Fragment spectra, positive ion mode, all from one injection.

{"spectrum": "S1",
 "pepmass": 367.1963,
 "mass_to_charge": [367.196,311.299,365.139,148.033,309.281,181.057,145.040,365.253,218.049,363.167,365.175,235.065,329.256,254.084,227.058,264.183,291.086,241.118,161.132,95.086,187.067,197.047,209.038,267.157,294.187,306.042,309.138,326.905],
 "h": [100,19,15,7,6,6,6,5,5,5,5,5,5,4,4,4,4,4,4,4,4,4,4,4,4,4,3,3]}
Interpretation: Low-mass fragments fit 95.086 C7H11+. It comes off at 6.5 min.

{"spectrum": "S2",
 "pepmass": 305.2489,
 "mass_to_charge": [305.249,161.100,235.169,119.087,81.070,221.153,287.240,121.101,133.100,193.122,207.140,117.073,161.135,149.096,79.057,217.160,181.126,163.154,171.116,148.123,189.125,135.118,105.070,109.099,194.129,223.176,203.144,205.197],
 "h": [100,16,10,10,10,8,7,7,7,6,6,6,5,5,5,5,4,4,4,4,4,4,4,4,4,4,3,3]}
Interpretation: Composition C20H33O2+; not identified further. It comes off at 6.6 min.

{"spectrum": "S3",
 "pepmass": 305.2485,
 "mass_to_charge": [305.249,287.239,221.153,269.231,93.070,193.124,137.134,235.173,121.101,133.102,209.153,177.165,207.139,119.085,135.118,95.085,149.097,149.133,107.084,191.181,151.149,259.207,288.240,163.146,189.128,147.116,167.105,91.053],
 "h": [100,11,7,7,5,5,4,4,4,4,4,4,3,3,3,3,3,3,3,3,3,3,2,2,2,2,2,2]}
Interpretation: Likely formula C20H32O2 ([M+H]+, ion C20H33O2+). Likely class: Fatty Acyls. It comes off at 6.6 min.
Peaks: 93.070 = C7H9+; 95.085 = C7H11+; 119.085 = C9H11+ (loss of C11H22O2); 121.101 = C9H13+ (loss of C11H20O2); 133.102 = C10H13+ (loss of C10H20O2); 135.118 = C10H15+ (loss of C10H18O2); 137.134 = C10H17+ (loss of C10H16O2); 147.116 = C11H15+ (loss of C9H18O2); 149.097 = C10H13O+ (loss of C10H20O); 149.133 = C11H17+ (loss of C9H16O2); 151.149 = C11H19+ (loss of C9H14O2); 177.165 = C13H21+ (loss of C7H12O2); 189.128 = C13H17O+ (loss of C7H16O); 191.181 = C14H23+ (loss of C6H10O2); 193.124 = C12H17O2+ (loss of C8H16); 207.139 = C13H19O2+ (loss of C7H14); 209.153 = C13H21O2+ (loss of C7H12); 259.207 = C18H27O+ (loss of C2H6O); 287.239 = C20H31O+ (loss of H2O); 305.249 = C20H33O2+ (precursor)

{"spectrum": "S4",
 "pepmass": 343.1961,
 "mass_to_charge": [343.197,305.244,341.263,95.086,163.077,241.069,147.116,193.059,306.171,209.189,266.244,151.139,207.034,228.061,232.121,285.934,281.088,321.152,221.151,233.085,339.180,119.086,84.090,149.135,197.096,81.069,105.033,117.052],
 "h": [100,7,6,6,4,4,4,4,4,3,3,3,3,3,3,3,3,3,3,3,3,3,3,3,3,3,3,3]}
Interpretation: Tentative composition C15H27N4O5+. The call may need more than this one scan. It comes off at 6.6 min.

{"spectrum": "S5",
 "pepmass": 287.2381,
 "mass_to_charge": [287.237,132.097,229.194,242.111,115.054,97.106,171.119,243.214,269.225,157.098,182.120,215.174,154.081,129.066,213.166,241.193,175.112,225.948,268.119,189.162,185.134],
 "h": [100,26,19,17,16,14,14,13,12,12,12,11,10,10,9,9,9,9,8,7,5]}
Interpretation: Tentative composition C20H31O+. It comes off at 6.6 min.

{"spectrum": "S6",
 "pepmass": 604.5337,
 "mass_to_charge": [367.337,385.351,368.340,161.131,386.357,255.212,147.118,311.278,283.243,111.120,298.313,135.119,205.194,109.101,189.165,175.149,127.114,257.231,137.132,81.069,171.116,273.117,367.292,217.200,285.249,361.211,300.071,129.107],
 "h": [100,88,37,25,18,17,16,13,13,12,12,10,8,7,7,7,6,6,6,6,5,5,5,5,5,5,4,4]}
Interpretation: Low-mass fragments fit 147.118 C11H15+, 135.119 C10H15+. It comes off at 6.7 min.

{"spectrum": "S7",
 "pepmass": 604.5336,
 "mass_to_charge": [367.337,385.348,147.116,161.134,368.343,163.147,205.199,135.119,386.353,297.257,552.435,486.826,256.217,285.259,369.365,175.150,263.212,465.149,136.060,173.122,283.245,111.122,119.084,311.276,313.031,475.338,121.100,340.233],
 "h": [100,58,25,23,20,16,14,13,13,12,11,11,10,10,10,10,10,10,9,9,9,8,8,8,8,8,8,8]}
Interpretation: Tentative composition C38H70NO4+. It comes off at 6.7 min.

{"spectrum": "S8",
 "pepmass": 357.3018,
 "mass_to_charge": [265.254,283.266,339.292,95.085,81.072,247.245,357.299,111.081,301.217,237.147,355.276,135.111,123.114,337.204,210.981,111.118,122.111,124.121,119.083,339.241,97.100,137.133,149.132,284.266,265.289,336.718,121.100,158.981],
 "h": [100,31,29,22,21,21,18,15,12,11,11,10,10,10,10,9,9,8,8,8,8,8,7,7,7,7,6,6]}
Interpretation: Likely formula C21H40O4 ([M+H]+, ion C21H41O4+). It comes off at 6.7 min.
Peaks: 95.085 = C7H11+; 111.081 = C7H11O+; 111.118 = C8H15+; 137.133 = C10H17+; 149.132 = C11H17+; 265.254 = C18H33O+ (loss of C3H8O3); 265.289 = C19H37+ (loss of C2H4O4); 283.266 = C18H35O2+ (loss of C3H6O2); 339.292 = C21H39O3+ (loss of H2O); 357.299 = C21H41O4+ (precursor)

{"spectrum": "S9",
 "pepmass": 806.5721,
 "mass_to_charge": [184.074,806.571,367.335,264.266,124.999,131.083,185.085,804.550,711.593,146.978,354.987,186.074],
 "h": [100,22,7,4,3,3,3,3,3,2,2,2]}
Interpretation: Likely formula C46H80NO8P ([M+H]+, ion C46H81NO8P+). Likely class: Glycerophospholipids. It comes off at 6.7 min.
Peaks: 184.074 = C5H15NO4P+; 367.335 = C27H43+; 806.571 = C46H81NO8P+ (precursor)

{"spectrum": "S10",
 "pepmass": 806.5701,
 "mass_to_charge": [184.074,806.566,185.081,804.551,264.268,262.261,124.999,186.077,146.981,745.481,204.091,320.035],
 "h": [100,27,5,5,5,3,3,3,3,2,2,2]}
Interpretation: Likely formula C46H80NO8P ([M+H]+, ion C46H81NO8P+). Likely class: Glycerophospholipids. It comes off at 6.8 min.
Peaks: 184.074 = C5H15NO4P+; 185.081 = C9H13O4+; 264.268 = C18H34N+; 806.566 = C46H81NO8P+ (precursor)

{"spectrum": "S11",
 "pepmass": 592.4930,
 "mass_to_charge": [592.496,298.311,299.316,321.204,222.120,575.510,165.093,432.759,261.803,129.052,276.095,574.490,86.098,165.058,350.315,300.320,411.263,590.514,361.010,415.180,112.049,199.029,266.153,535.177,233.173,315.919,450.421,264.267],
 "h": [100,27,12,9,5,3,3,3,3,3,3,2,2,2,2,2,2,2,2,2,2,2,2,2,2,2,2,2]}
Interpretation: Low-mass fragments fit 165.093 C10H13O2+, 86.098 C5H12N+. It comes off at 6.9 min.

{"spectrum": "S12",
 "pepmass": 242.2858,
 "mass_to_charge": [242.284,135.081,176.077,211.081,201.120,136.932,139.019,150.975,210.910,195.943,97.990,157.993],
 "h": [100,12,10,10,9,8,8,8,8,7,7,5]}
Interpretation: Tentative composition C16H36N+. It comes off at 6.9 min.

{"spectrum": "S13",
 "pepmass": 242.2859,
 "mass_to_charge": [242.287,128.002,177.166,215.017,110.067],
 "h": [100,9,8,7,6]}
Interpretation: Tentative composition C16H36N+. It comes off at 6.9 min.

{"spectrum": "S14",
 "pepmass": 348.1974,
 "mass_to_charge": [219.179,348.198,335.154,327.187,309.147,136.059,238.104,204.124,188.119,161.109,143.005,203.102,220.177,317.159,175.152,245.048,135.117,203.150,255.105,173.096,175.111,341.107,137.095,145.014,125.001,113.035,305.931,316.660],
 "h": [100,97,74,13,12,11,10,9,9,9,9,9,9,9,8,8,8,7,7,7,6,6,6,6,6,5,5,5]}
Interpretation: Low-mass fragments fit 113.035 C4H5N2O2+. It comes off at 7.0 min.

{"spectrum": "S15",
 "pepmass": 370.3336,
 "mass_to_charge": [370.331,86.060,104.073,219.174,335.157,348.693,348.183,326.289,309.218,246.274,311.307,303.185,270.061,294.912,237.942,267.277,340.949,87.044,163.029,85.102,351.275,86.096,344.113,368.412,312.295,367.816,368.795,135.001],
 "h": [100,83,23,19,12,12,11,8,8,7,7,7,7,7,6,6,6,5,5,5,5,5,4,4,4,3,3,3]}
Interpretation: Composition C22H44NO3+; not identified further. It comes off at 7.0 min.

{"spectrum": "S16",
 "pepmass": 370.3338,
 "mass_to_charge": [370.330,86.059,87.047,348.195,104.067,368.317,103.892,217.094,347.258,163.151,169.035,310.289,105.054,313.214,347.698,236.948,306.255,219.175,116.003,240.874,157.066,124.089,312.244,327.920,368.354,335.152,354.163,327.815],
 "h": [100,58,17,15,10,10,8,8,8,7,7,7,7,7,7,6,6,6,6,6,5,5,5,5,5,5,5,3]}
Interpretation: Composition C22H44NO3+; not identified further. It comes off at 7.1 min.

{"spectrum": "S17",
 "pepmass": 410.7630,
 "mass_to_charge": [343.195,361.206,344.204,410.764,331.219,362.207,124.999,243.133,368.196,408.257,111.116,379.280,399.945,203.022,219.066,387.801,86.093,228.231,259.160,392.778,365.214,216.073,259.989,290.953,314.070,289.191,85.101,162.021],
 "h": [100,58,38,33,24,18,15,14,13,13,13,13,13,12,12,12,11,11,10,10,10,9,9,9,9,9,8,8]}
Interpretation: Low-mass fragments fit 85.101 C6H13+. It comes off at 7.1 min.

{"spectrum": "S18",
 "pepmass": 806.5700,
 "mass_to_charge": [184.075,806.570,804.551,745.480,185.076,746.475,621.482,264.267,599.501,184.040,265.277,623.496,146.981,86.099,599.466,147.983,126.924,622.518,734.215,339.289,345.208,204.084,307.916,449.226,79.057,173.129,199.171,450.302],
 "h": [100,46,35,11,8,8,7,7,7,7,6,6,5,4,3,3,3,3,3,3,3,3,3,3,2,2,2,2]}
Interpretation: Likely formula C46H80NO8P ([M+H]+, ion C46H81NO8P+). Likely class: Glycerophospholipids. It comes off at 7.2 min.
Peaks: 184.040 = C11H6NO2+; 184.075 = C5H15NO4P+; 806.570 = C46H81NO8P+ (precursor)

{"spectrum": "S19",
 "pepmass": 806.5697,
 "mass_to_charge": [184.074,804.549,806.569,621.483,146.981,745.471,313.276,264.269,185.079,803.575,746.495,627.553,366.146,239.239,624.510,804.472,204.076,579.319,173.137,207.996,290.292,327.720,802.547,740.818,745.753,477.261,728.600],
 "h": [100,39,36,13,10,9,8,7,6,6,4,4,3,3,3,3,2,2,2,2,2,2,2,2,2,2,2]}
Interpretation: Likely formula C46H80NO8P ([M+H]+, ion C46H81NO8P+). Likely class: Glycerophospholipids. It comes off at 7.2 min.
Peaks: 184.074 = C5H15NO4P+; 264.269 = C18H34N+; 313.276 = C19H37O3+; 621.483 = C40H63NO4+•; 806.569 = C46H81NO8P+ (precursor)

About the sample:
Sample origin: Mus musculus
Instrument: maXis
Preparation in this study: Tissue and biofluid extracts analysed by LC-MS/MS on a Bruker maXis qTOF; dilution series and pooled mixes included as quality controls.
Material: brain
Treatment: poly I:C, no Streptococcus
Project: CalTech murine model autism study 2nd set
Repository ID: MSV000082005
